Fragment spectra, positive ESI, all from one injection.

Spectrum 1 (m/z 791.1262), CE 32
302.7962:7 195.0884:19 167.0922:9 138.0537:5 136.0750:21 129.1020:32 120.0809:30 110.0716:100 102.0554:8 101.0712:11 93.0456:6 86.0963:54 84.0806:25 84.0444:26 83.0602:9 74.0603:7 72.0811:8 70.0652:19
Fragments with one fitting formula: 129.1020 C6H13N2O+, 120.0809 C8H10N+, 110.0716 C5H8N3+, 102.0554 C4H8NO2+, 101.0712 C4H9N2O+, 86.0963 C5H12N+, 84.0806 C5H10N+, 84.0444 C4H6NO+, 83.0602 C4H7N2+, 74.0603 C3H8NO+, 72.0811 C4H10N+, 70.0652 C4H8N+. Commonly read as 120.0809 (phenylalanine immonium), 110.0716 (histidine immonium), 86.0963 (leucine or isoleucine immonium), though other structures fit. The spectrum may be mixed. Retention time: 8.1 min.

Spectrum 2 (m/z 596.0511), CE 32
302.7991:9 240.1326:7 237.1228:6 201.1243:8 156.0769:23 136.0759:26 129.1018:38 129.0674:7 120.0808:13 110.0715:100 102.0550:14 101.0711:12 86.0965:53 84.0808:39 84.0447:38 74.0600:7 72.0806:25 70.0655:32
Fragments with one fitting formula: 156.0769 C6H10N3O2+, 136.0759 C8H10NO+, 120.0808 C8H10N+, 110.0715 C5H8N3+, 102.0550 C4H8NO2+, 101.0711 C4H9N2O+, 86.0965 C5H12N+, 84.0808 C5H10N+, 84.0447 C4H6NO+, 74.0600 C3H8NO+, 72.0806 C4H10N+, 70.0655 C4H8N+. Commonly read as 136.0759 (tyrosine immonium), 110.0715 (histidine immonium), 86.0965 (leucine or isoleucine immonium), though other structures fit. The spectrum may be mixed. Retention time: 8.1 min.

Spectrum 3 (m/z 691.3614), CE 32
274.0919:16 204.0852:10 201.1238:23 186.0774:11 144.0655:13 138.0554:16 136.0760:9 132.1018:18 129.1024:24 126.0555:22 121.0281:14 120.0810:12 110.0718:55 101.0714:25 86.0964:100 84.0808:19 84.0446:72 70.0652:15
Fragments with one fitting formula: 144.0655 C6H10NO3+, 138.0554 C7H8NO2+, 136.0760 C8H10NO+, 132.1018 C6H14NO2+, 129.1024 C6H13N2O+, 126.0555 C6H8NO2+, 121.0281 C7H5O2+, 120.0810 C8H10N+, 110.0718 C5H8N3+, 101.0714 C4H9N2O+, 86.0964 C5H12N+, 84.0808 C5H10N+, 84.0446 C4H6NO+, 70.0652 C4H8N+. Commonly read as 110.0718 (histidine immonium), 86.0964 (leucine or isoleucine immonium), 84.0808 (lysine or pipecolate immonium), though other structures fit. Retention time: 8.1 min.

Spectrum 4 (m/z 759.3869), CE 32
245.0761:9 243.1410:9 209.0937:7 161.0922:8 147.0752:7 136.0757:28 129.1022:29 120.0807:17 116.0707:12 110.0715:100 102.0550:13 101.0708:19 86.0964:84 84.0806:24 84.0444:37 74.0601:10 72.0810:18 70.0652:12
Fragments with one fitting formula: 161.0922 C6H13N2O3+, 136.0757 C8H10NO+, 129.1022 C6H13N2O+, 120.0807 C8H10N+, 116.0707 C5H10NO2+, 110.0715 C5H8N3+, 102.0550 C4H8NO2+, 101.0708 C4H9N2O+, 86.0964 C5H12N+, 84.0806 C5H10N+, 84.0444 C4H6NO+, 74.0601 C3H8NO+, 72.0810 C4H10N+, 70.0652 C4H8N+. Commonly read as 136.0757 (tyrosine immonium), 120.0807 (phenylalanine immonium), 110.0715 (histidine immonium), though other structures fit. The spectrum may be mixed. Retention time: 8.2 min.

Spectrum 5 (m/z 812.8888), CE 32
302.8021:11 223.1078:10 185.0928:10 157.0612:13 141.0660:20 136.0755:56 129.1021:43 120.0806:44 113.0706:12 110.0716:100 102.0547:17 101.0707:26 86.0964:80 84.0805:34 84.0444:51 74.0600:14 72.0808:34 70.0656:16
Fragments with one fitting formula: 157.0612 C6H9N2O3+, 141.0660 C6H9N2O2+, 136.0755 C8H10NO+, 129.1021 C6H13N2O+, 120.0806 C8H10N+, 113.0706 C5H9N2O+, 110.0716 C5H8N3+, 102.0547 C4H8NO2+, 101.0707 C4H9N2O+, 86.0964 C5H12N+, 84.0805 C5H10N+, 84.0444 C4H6NO+, 74.0600 C3H8NO+, 72.0808 C4H10N+, 70.0656 C4H8N+. Commonly read as 136.0755 (tyrosine immonium), 120.0806 (phenylalanine immonium), 110.0716 (histidine immonium), though other structures fit. Retention time: 8.2 min.

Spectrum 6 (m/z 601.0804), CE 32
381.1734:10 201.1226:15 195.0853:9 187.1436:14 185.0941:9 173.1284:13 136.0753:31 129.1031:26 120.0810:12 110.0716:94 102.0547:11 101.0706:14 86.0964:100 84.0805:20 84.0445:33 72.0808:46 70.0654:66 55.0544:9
Fragments with one fitting formula: 173.1284 C8H17N2O2+, 120.0810 C8H10N+, 110.0716 C5H8N3+, 102.0547 C4H8NO2+, 101.0706 C4H9N2O+, 86.0964 C5H12N+, 84.0805 C5H10N+, 84.0445 C4H6NO+, 72.0808 C4H10N+, 70.0654 C4H8N+, 55.0544 C4H7+. Commonly read as 110.0716 (histidine immonium), 86.0964 (leucine or isoleucine immonium), 84.0805 (lysine or pipecolate immonium), though other structures fit. The spectrum may be mixed. Retention time: 8.2 min.

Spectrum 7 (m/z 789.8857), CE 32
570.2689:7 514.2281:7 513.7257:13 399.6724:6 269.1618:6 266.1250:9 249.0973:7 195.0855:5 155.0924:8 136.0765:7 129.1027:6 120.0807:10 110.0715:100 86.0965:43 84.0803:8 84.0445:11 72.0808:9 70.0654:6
Fragments with one fitting formula: 155.0924 C6H11N4O+, 129.1027 C6H13N2O+, 120.0807 C8H10N+, 110.0715 C5H8N3+, 86.0965 C5H12N+, 84.0803 C5H10N+, 84.0445 C4H6NO+, 72.0808 C4H10N+, 70.0654 C4H8N+. Commonly read as 110.0715 (histidine immonium), 86.0965 (leucine or isoleucine immonium), though other structures fit. The spectrum may be mixed. Retention time: 8.2 min.

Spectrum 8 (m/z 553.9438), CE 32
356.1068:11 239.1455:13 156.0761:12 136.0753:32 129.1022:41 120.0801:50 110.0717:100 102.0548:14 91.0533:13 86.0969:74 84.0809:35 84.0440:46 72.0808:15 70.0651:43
Fragments with one fitting formula: 136.0753 C8H10NO+, 129.1022 C6H13N2O+, 110.0717 C5H8N3+, 102.0548 C4H8NO2+, 86.0969 C5H12N+, 84.0809 C5H10N+, 84.0440 C4H6NO+, 72.0808 C4H10N+, 70.0651 C4H8N+. Commonly read as 136.0753 (tyrosine immonium), 110.0717 (histidine immonium), 86.0969 (leucine or isoleucine immonium), though other structures fit. The spectrum may be mixed. Retention time: 8.2 min.

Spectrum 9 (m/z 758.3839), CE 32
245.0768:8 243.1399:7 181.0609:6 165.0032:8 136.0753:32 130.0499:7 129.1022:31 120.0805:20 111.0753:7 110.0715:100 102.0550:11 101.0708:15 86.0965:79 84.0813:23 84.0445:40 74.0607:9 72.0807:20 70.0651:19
Fragments with one fitting formula: 130.0499 C5H8NO3+, 129.1022 C6H13N2O+, 120.0805 C8H10N+, 110.0715 C5H8N3+, 102.0550 C4H8NO2+, 101.0708 C4H9N2O+, 86.0965 C5H12N+, 84.0813 C5H10N+, 84.0445 C4H6NO+, 72.0807 C4H10N+, 70.0651 C4H8N+. Commonly read as 120.0805 (phenylalanine immonium), 110.0715 (histidine immonium), 86.0965 (leucine or isoleucine immonium), though other structures fit. The spectrum may be mixed. Retention time: 8.2 min.

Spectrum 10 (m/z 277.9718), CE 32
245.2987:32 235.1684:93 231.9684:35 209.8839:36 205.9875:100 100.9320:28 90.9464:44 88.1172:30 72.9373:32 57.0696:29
Reads as inorganic or metal-containing ion. Retention time: 8.2 min.

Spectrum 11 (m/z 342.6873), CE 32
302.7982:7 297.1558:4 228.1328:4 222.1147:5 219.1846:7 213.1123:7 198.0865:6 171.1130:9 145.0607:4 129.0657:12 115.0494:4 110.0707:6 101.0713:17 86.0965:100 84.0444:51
Fragments with one fitting formula: 129.0657 C5H9N2O2+, 101.0713 C4H9N2O+, 86.0965 C5H12N+, 84.0444 C4H6NO+. Commonly read as 86.0965 (leucine or isoleucine immonium), 84.0444 (glutamate or glutamine fragment), though other structures fit. Retention time: 8.2 min.

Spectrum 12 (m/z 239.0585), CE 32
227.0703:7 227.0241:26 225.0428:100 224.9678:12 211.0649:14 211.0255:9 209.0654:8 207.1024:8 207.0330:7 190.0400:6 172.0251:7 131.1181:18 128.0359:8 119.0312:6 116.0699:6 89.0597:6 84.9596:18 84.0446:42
Fragments with one fitting formula: 89.0597 C4H9O2+, 84.0446 C4H6NO+. Commonly read as 84.0446 (glutamate or glutamine fragment), though other structures fit. The spectrum may be mixed. Retention time: 8.4 min.

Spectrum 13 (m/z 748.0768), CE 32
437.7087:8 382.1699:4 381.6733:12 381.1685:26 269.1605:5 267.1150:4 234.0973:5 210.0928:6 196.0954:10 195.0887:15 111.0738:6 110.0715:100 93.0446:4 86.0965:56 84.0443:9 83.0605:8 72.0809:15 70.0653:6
Fragments with one fitting formula: 110.0715 C5H8N3+, 86.0965 C5H12N+, 84.0443 C4H6NO+, 83.0605 C4H7N2+, 72.0809 C4H10N+, 70.0653 C4H8N+. Commonly read as 110.0715 (histidine immonium), 86.0965 (leucine or isoleucine immonium), though other structures fit. Retention time: 8.5 min.

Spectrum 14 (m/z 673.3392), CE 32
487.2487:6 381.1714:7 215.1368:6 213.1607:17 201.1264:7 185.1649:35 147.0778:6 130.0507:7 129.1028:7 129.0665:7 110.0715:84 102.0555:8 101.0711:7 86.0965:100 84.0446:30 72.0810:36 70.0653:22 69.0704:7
Fragments with one fitting formula: 129.1028 C6H13N2O+, 129.0665 C5H9N2O2+, 110.0715 C5H8N3+, 102.0555 C4H8NO2+, 101.0711 C4H9N2O+, 86.0965 C5H12N+, 84.0446 C4H6NO+, 72.0810 C4H10N+, 70.0653 C4H8N+, 69.0704 C5H9+. Commonly read as 110.0715 (histidine immonium), 86.0965 (leucine or isoleucine immonium), 84.0446 (glutamate or glutamine fragment), though other structures fit. Retention time: 8.5 min.

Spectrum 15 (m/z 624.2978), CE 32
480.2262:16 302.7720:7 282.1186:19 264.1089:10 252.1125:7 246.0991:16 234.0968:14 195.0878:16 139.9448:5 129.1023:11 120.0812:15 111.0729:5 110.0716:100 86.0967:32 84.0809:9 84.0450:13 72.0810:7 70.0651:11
Fragments with one fitting formula: 129.1023 C6H13N2O+, 120.0812 C8H10N+, 110.0716 C5H8N3+, 86.0967 C5H12N+, 84.0809 C5H10N+, 84.0450 C4H6NO+, 72.0810 C4H10N+, 70.0651 C4H8N+. Commonly read as 110.0716 (histidine immonium), 86.0967 (leucine or isoleucine immonium), though other structures fit. The spectrum may be mixed. Retention time: 8.5 min.

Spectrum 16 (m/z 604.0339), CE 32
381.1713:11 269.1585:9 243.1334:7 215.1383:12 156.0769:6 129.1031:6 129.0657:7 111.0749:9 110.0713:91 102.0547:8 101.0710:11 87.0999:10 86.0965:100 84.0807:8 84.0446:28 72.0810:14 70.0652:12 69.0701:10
Fragments with one fitting formula: 156.0769 C6H10N3O2+, 129.0657 C5H9N2O2+, 110.0713 C5H8N3+, 102.0547 C4H8NO2+, 101.0710 C4H9N2O+, 86.0965 C5H12N+, 84.0807 C5H10N+, 84.0446 C4H6NO+, 72.0810 C4H10N+, 70.0652 C4H8N+, 69.0701 C5H9+. Commonly read as 110.0713 (histidine immonium), 86.0965 (leucine or isoleucine immonium), 84.0446 (glutamate or glutamine fragment), though other structures fit. The spectrum may be mixed. Retention time: 8.5 min.

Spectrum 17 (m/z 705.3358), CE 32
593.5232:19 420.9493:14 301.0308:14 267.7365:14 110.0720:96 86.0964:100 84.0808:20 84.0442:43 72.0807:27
Fragments with one fitting formula: 86.0964 C5H12N+, 84.0808 C5H10N+, 84.0442 C4H6NO+, 72.0807 C4H10N+. Commonly read as 86.0964 (leucine or isoleucine immonium), 84.0808 (lysine or pipecolate immonium), 84.0442 (glutamate or glutamine fragment), though other structures fit. The spectrum may be mixed. Retention time: 8.5 min.

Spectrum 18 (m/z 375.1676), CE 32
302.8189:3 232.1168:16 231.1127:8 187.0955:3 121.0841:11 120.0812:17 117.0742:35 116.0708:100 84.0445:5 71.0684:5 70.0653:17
Fragments with one fitting formula: 120.0812 C8H10N+, 116.0708 C5H10NO2+, 84.0445 C4H6NO+, 70.0653 C4H8N+. Commonly read as 120.0812 (phenylalanine immonium), 70.0653 (proline immonium), though other structures fit. The spectrum may be mixed. Retention time: 8.5 min.

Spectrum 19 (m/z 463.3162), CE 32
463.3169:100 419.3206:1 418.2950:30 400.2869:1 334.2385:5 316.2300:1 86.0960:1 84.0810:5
Best ion formula, uncertain: C26H43N2O5+. Retention time: 8.5 min.
Annotated peaks: 84.0810: C5H10N+; 86.0960: C5H12N+; 334.2385: C20H32NO3+; 418.2950: C25H40NO4+; 463.3169: C26H43N2O5+ precursor

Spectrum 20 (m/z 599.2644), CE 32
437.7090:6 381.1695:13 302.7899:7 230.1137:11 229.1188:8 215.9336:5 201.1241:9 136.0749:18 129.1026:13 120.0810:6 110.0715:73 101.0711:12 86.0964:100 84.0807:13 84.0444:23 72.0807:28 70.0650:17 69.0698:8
Fragments with one fitting formula: 129.1026 C6H13N2O+, 120.0810 C8H10N+, 110.0715 C5H8N3+, 101.0711 C4H9N2O+, 86.0964 C5H12N+, 84.0807 C5H10N+, 84.0444 C4H6NO+, 72.0807 C4H10N+, 70.0650 C4H8N+, 69.0698 C5H9+. Commonly read as 110.0715 (histidine immonium), 86.0964 (leucine or isoleucine immonium), 84.0444 (glutamate or glutamine fragment), though other structures fit. Retention time: 8.5 min.

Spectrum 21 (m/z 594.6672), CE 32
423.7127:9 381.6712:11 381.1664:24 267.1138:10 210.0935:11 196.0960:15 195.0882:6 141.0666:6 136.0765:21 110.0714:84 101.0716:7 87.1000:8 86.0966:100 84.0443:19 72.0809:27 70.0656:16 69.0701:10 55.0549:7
Fragments with one fitting formula: 110.0714 C5H8N3+, 101.0716 C4H9N2O+, 86.0966 C5H12N+, 84.0443 C4H6NO+, 72.0809 C4H10N+, 70.0656 C4H8N+, 69.0701 C5H9+, 55.0549 C4H7+. Commonly read as 110.0714 (histidine immonium), 86.0966 (leucine or isoleucine immonium), 84.0443 (glutamate or glutamine fragment), though other structures fit. The spectrum may be mixed. Retention time: 8.5 min.

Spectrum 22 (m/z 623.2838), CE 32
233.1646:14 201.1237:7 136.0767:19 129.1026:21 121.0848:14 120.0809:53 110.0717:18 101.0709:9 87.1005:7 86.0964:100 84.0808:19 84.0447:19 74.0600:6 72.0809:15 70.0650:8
Fragments with one fitting formula: 129.1026 C6H13N2O+, 120.0809 C8H10N+, 110.0717 C5H8N3+, 101.0709 C4H9N2O+, 86.0964 C5H12N+, 84.0808 C5H10N+, 84.0447 C4H6NO+, 74.0600 C3H8NO+, 72.0809 C4H10N+, 70.0650 C4H8N+. Commonly read as 120.0809 (phenylalanine immonium), 110.0717 (histidine immonium), 86.0964 (leucine or isoleucine immonium), though other structures fit. The spectrum may be mixed. Retention time: 8.6 min.

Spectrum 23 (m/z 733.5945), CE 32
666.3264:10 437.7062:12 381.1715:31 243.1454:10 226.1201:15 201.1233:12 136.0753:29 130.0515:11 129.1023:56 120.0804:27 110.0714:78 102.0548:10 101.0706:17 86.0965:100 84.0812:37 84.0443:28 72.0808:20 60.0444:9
Fragments with one fitting formula: 129.1023 C6H13N2O+, 120.0804 C8H10N+, 110.0714 C5H8N3+, 102.0548 C4H8NO2+, 101.0706 C4H9N2O+, 86.0965 C5H12N+, 84.0812 C5H10N+, 84.0443 C4H6NO+, 72.0808 C4H10N+, 60.0444 C2H6NO+. Commonly read as 120.0804 (phenylalanine immonium), 110.0714 (histidine immonium), 86.0965 (leucine or isoleucine immonium), though other structures fit. The spectrum may be mixed. Retention time: 8.6 min.

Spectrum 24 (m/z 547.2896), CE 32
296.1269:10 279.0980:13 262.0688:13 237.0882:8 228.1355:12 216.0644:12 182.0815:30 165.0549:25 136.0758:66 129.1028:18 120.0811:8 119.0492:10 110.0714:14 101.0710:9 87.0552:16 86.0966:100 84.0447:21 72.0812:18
Likely formula C26H44N4O6 ([M+K]+, ion C26H44KN4O6+). This ion alone may not settle the call. The spectrum may be mixed. Retention time: 8.6 min.
Annotated peaks: 72.0812: C4H10N+; 84.0447: C4H6NO+; 86.0966: C5H12N+; 87.0552: C3H7N2O+; 101.0710: C4H9N2O+; 110.0714: C5H8N3+; 119.0492: C8H7O+; 120.0811: C8H10N+; 129.1028: C6H13N2O+; 136.0758: C8H10NO+; 165.0549: C9H9O3+; 182.0815: C9H12NO3+; 228.1355: C10H23KNO2+; 262.0688: C8H17KNO6+; 279.0980: C13H15N2O5+

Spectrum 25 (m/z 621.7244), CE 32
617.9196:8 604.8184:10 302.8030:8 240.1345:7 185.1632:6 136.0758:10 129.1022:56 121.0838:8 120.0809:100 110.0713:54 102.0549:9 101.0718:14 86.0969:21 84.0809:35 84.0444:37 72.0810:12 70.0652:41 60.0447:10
Fragments with one fitting formula: 136.0758 C8H10NO+, 129.1022 C6H13N2O+, 120.0809 C8H10N+, 110.0713 C5H8N3+, 102.0549 C4H8NO2+, 86.0969 C5H12N+, 84.0809 C5H10N+, 84.0444 C4H6NO+, 72.0810 C4H10N+, 70.0652 C4H8N+, 60.0447 C2H6NO+. Commonly read as 120.0809 (phenylalanine immonium), 110.0713 (histidine immonium), 86.0969 (leucine or isoleucine immonium), though other structures fit. The spectrum may be mixed. Retention time: 8.6 min.

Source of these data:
Instrument: Thermo Q Exactive HF-X Orbitrap
Study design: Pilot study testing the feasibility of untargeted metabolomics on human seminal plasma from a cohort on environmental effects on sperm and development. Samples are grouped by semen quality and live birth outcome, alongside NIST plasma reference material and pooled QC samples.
Run type: pooled QC
Run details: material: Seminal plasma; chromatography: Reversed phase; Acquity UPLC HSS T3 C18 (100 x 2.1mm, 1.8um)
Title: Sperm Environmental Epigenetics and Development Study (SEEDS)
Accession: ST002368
